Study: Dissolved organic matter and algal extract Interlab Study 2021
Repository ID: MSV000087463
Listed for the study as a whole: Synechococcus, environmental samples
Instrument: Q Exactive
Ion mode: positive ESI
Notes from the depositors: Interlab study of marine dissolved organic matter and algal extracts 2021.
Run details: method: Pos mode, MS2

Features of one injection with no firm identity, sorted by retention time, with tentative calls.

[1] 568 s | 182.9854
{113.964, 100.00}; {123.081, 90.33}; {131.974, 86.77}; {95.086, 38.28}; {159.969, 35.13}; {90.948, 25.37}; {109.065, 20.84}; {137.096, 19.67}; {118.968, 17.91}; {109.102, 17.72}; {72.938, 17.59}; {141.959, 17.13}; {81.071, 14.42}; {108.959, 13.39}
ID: Reads as inorganic or metal-containing ion.

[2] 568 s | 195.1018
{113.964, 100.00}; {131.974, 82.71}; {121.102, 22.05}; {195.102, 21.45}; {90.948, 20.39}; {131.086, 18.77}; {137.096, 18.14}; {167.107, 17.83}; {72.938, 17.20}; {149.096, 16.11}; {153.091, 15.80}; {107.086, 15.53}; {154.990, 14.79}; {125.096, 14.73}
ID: C11H15O3+; most likely C11H14O3 as [M+H]+. No structure assigned. Much of the strong signal is not assigned to this ion.

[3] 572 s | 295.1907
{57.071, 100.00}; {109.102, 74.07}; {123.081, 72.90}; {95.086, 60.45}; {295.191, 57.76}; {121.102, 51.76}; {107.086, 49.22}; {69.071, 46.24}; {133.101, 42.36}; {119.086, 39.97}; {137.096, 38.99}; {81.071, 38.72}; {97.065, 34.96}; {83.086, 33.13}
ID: C17H27O4+; most likely C17H26O4 as [M+H]+. No structure assigned.
Annotated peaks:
57.071 C4H9+
69.071 C5H9+
81.071 C6H9+
83.086 C6H11+
95.086 C7H11+
97.065 C6H9O+
107.086 C8H11+
109.102 C8H13+
119.086 C9H11+
295.191 precursor

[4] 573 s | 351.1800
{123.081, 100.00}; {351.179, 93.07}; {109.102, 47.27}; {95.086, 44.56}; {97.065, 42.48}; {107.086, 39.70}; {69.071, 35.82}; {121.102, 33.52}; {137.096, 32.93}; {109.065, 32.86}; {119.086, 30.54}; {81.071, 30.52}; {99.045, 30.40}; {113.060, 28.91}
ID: Composition C19H27O6+; not identified further. This scan alone may not settle the call.
Annotated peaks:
69.071 C5H9+
81.071 C6H9+
95.086 C7H11+
97.065 C6H9O+
99.045 C5H7O2+
107.086 C8H11+
109.065 C7H9O+
109.102 C8H13+
113.060 C6H9O2+
119.086 C9H11+
351.179 precursor

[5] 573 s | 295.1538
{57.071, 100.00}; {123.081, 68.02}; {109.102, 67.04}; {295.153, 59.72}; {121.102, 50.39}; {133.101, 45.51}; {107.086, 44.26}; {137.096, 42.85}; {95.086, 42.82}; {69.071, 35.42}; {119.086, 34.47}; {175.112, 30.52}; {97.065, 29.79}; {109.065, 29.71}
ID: Tentative composition C16H23O5+. This ion alone may not settle the call.
Annotated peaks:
57.071 C4H9+
69.071 C5H9+
95.086 C7H11+
97.065 C6H9O+
107.086 C8H11+
109.065 C7H9O+
109.102 C8H13+
119.086 C9H11+
175.112 C12H15O+
295.153 precursor

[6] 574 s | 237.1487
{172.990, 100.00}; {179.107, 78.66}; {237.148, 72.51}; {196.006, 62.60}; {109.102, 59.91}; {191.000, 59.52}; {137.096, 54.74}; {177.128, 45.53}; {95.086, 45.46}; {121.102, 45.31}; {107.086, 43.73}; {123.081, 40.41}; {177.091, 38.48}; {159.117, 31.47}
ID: C14H21O3+; most likely C14H20O3 as [M+H]+. No structure assigned.
Annotated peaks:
95.086 C7H11+
107.086 C8H11+
109.102 C8H13+
159.117 C12H15+ (C2H6O3 lost)
177.091 C11H13O2+ (C3H8O lost)
177.128 C12H17O+ (C2H4O2 lost)
179.107 C11H15O2+ (C3H6O lost)
237.148 precursor

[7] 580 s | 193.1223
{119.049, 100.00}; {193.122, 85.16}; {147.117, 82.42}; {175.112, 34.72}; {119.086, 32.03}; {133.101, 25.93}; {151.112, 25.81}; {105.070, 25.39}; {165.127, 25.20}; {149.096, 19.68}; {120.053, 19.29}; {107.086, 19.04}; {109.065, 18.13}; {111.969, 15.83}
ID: Composition C12H17O2+; not identified further. This scan alone may not settle the call.
Annotated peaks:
105.070 C8H9+ (C4H8O2 lost)
107.086 C8H11+ (C4H6O2 lost)
109.065 C7H9O+ (C5H8O lost)
119.049 C8H7O+ (C4H10O lost)
119.086 C9H11+ (C3H6O2 lost)
147.117 C11H15+ (CH2O2 lost)
149.096 C10H13O+ (C2H4O lost)
151.112 C10H15O+ (C2H2O lost)
165.127 C11H17O+ (CO lost)
175.112 C12H15O+ (H2O lost)
193.122 precursor

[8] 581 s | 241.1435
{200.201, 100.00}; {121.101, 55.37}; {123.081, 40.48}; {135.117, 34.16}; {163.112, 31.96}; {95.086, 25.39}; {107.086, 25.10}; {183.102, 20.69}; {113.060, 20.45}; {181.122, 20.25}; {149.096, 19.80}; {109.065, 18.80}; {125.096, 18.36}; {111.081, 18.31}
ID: Tentative composition C13H21O4+.
Annotated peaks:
95.086 C7H11+
107.086 C8H11+
109.065 C7H9O+
111.081 C7H11O+
113.060 C6H9O2+
125.096 C8H13O+
135.117 C10H15+
149.096 C10H13O+ (C3H8O3 lost)
163.112 C11H15O+ (C2H6O3 lost)
181.122 C11H17O2+ (C2H4O2 lost)
183.102 C10H15O3+ (C3H6O lost)

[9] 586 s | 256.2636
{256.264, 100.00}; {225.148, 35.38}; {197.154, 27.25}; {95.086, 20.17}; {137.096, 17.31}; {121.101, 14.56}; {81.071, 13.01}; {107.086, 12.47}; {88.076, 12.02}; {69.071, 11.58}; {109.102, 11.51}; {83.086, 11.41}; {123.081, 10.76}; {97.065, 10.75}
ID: Composition C16H34NO+; not identified further. This scan alone may not settle the call.

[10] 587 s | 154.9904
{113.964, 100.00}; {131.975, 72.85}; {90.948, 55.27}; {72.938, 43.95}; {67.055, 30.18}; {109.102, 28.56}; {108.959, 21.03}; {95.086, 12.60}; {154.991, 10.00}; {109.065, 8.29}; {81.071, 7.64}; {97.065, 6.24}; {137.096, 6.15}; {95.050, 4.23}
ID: Reads as iron adduct ion (FeC4H7N2O+).

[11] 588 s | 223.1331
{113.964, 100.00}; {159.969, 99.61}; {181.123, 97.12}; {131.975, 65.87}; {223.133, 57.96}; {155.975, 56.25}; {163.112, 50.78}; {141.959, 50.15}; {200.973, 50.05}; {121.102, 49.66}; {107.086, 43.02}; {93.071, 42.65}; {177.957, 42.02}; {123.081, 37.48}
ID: Composition C13H19O3+; not identified further. This scan alone may not settle the call.
Annotated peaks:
93.071 C7H9+
107.086 C8H11+
163.112 C11H15O+ (C2H4O2 lost)
181.123 C11H17O2+ (C2H2O lost)
223.133 precursor

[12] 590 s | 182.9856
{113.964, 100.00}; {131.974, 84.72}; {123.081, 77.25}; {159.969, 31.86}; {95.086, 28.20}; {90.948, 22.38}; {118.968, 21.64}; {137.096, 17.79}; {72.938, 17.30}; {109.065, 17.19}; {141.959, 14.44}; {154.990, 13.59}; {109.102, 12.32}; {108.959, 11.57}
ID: Reads as inorganic or metal-containing ion.

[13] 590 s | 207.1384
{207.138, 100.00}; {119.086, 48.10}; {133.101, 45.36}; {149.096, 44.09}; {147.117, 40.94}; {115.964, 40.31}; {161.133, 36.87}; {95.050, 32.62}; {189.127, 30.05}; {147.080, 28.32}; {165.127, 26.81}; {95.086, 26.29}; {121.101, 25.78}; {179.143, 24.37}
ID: Composition C13H19O2+; not identified further. This scan alone may not settle the call.
Annotated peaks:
95.050 C6H7O+
95.086 C7H11+
119.086 C9H11+ (C4H8O2 lost)
147.080 C10H11O+ (C3H8O lost)
147.117 C11H15+ (C2H4O2 lost)
149.096 C10H13O+ (C3H6O lost)
161.133 C12H17+ (CH2O2 lost)
165.127 C11H17O+ (C2H2O lost)
179.143 C12H19O+ (CO lost)
189.127 C13H17O+ (H2O lost)
207.138 precursor

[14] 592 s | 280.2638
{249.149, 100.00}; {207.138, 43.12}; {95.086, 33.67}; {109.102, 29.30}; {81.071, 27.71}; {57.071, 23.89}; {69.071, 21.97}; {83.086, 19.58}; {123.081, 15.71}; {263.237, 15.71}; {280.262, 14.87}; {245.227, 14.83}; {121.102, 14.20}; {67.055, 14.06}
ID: Composition C18H34NO+; not identified further.
Annotated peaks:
57.071 C4H9+
67.055 C5H7+
69.071 C5H9+
81.071 C6H9+
83.086 C6H11+
95.086 C7H11+
109.102 C8H13+
245.227 C18H29+ (H2O + NH3 lost)
263.237 C18H31O+ (NH3 lost)
280.262 precursor

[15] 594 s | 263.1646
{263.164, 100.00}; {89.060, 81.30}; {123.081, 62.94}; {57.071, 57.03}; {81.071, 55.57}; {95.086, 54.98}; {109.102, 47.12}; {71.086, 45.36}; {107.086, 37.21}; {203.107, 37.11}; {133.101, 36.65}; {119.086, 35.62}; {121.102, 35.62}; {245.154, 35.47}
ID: C16H23O3+; most likely C16H22O3 as [M+H]+. No structure assigned.
Annotated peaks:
57.071 C4H9+
71.086 C5H11+
81.071 C6H9+
95.086 C7H11+
107.086 C8H11+
109.102 C8H13+
119.086 C9H11+
203.107 C13H15O2+ (C3H8O lost)
245.154 C16H21O2+ (H2O lost)
263.164 precursor

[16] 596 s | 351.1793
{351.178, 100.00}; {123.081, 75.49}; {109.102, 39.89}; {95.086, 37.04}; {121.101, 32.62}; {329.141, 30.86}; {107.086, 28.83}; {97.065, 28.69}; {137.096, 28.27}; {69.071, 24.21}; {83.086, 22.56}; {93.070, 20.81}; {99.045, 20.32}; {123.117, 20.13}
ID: Tentative composition C19H27O6+. This ion alone may not settle the call.
Annotated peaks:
69.071 C5H9+
83.086 C6H11+
93.070 C7H9+
95.086 C7H11+
97.065 C6H9O+
99.045 C5H7O2+
107.086 C8H11+
109.102 C8H13+
123.117 C9H15+
351.178 precursor

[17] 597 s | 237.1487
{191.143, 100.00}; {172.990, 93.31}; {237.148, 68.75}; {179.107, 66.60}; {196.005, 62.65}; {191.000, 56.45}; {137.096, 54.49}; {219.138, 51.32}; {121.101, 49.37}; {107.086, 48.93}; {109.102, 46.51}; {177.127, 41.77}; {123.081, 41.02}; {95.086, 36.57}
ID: C14H21O3+; most likely C14H20O3 as [M+H]+. No structure assigned.
Annotated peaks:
95.086 C7H11+
107.086 C8H11+
109.102 C8H13+
177.127 C12H17O+ (C2H4O2 lost)
179.107 C11H15O2+ (C3H6O lost)
191.143 C13H19O+ (CH2O2 lost)
219.138 C14H19O2+ (H2O lost)
237.148 precursor

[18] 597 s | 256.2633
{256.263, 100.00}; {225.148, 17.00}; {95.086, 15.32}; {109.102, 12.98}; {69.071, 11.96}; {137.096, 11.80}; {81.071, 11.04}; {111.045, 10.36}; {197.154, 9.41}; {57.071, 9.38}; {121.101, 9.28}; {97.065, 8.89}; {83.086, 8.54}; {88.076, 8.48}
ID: Composition C16H34NO+; not identified further. This scan alone may not settle the call.
Annotated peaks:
57.071 C4H9+
69.071 C5H9+
81.071 C6H9+
83.086 C6H11+
95.086 C7H11+
97.065 C6H9O+
109.102 C8H13+
256.263 precursor

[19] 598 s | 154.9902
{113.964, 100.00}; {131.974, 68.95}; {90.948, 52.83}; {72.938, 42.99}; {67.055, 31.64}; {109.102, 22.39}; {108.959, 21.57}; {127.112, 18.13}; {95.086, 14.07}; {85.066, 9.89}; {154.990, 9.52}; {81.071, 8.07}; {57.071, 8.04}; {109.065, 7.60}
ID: Reads as iron adduct ion (FeC4H7N2O+).

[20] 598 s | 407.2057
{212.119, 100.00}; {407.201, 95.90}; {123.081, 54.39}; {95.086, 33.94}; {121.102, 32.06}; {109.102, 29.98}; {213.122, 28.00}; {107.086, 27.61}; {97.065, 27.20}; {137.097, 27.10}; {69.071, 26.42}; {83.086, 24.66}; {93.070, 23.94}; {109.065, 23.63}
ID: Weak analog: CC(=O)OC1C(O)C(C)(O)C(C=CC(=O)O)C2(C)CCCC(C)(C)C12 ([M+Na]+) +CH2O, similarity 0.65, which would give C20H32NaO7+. Small ions: 83.086 C6H11+, 69.071 C5H9+.

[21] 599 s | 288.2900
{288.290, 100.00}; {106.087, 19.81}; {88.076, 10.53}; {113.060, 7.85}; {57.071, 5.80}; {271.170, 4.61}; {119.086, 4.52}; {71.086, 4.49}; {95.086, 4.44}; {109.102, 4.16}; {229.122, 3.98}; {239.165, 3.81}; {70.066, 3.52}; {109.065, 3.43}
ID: Tentative composition C17H38NO2+.
Annotated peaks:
57.071 C4H9+
70.066 C4H8N+
71.086 C5H11+
88.076 C4H10NO+
95.086 C7H11+
106.087 C4H12NO2+
109.102 C8H13+
288.290 precursor
Possible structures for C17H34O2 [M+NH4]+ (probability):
Methyl hexadecanoate, CCCCCCCCCCCCCCCC(=O)OC 0.24
FA 17:0, CCCCCCCCCCCCCCCCC(=O)O 0.12
not listed 0.64

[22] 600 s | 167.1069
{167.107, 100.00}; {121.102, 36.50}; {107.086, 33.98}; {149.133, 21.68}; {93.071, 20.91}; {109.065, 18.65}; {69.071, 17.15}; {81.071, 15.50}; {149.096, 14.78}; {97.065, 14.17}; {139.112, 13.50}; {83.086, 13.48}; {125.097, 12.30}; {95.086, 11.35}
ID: C10H15O2+; most likely C10H14O2 as [M+H]+. No structure assigned.
Annotated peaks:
69.071 C5H9+ (C5H6O2 lost)
81.071 C6H9+ (C4H6O2 lost)
83.086 C6H11+ (C4H4O2 lost)
93.071 C7H9+ (C3H6O2 lost)
95.086 C7H11+ (C3H4O2 lost)
97.065 C6H9O+ (C4H6O lost)
107.086 C8H11+ (C2H4O2 lost)
109.065 C7H9O+ (C3H6O lost)
125.097 C8H13O+ (C2H2O lost)
139.112 C9H15O+ (CO lost)
149.096 C10H13O+ (H2O lost)
167.107 precursor

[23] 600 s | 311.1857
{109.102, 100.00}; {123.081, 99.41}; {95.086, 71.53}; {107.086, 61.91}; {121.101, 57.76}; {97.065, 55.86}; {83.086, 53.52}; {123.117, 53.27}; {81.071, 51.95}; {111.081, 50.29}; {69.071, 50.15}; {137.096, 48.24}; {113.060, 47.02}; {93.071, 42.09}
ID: Tentative composition C17H27O5+. This scan alone may not settle the call.
Annotated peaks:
69.071 C5H9+
81.071 C6H9+
83.086 C6H11+
93.071 C7H9+
95.086 C7H11+
97.065 C6H9O+
107.086 C8H11+
109.102 C8H13+
111.081 C7H11O+
113.060 C6H9O2+
123.117 C9H15+

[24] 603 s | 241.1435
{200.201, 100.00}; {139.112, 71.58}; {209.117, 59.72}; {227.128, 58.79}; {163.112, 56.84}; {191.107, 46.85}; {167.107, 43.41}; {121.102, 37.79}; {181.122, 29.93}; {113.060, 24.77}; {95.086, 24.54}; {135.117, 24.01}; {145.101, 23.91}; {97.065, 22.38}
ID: Composition C13H21O4+; not identified further.
Annotated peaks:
95.086 C7H11+
97.065 C6H9O+
113.060 C6H9O2+
135.117 C10H15+
139.112 C9H15O+
145.101 C11H13+ (C2H8O4 lost)
163.112 C11H15O+ (C2H6O3 lost)
167.107 C10H15O2+ (C3H6O2 lost)
181.122 C11H17O2+ (C2H4O2 lost)
191.107 C12H15O2+ (CH6O2 lost)
209.117 C12H17O3+ (CH4O lost)
227.128 C12H19O4+ (CH2 lost)

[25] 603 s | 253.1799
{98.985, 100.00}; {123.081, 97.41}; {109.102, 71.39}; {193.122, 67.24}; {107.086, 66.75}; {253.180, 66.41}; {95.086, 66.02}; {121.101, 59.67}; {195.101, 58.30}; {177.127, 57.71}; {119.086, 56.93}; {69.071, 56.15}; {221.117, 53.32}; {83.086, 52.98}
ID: C15H25O3+; most likely C15H24O3 as [M+H]+. No structure assigned.
Annotated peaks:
69.071 C5H9+
83.086 C6H11+
95.086 C7H11+
107.086 C8H11+
109.102 C8H13+
119.086 C9H11+
177.127 C12H17O+ (C3H8O2 lost)
193.122 C12H17O2+ (C3H8O lost)
195.101 C11H15O3+ (C4H10 lost)
253.180 precursor

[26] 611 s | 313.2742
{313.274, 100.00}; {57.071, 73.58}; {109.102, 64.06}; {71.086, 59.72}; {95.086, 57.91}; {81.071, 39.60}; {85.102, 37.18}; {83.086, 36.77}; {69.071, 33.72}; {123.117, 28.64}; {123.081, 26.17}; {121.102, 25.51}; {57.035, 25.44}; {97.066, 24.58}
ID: A weak lead: MG 16:0, C19H38O4, [M+H-H2O]+.
Annotated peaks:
57.035 C3H5O+
57.071 C4H9+
69.071 C5H9+
71.086 C5H11+
81.071 C6H9+
83.086 C6H11+
85.102 C6H13+
95.086 C7H11+
97.066 C6H9O+
109.102 C8H13+
123.117 C9H15+
313.274 precursor

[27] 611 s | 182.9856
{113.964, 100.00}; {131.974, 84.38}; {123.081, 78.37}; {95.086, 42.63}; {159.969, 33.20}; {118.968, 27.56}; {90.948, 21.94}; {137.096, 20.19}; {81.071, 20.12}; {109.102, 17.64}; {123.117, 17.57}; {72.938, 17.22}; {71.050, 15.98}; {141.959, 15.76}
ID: Reads as inorganic or metal-containing ion.

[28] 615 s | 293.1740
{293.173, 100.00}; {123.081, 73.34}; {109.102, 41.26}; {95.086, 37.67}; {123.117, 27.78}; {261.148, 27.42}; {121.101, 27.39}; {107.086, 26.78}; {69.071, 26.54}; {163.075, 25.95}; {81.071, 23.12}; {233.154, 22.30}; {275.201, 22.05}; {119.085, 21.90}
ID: C15H26NaO4+; most likely C15H26O4 as [M+Na]+. No structure assigned.
Annotated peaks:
69.071 C5H9+
81.071 C6H9+
95.086 C7H11+
107.086 C8H11+
109.102 C8H13+
123.117 C9H15+
163.075 C8H12NaO2+
261.148 C14H22NaO3+ (CH4O lost)
293.173 precursor

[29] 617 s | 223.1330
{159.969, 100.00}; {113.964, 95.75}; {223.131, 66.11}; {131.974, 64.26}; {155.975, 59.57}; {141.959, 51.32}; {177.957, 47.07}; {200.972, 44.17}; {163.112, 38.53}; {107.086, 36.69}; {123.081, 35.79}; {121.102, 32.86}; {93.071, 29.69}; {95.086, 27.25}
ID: C13H19O3+; most likely C13H18O3 as [M+H]+. No structure assigned.
Annotated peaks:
93.071 C7H9+
95.086 C7H11+
107.086 C8H11+
163.112 C11H15O+ (C2H4O2 lost)
223.131 precursor
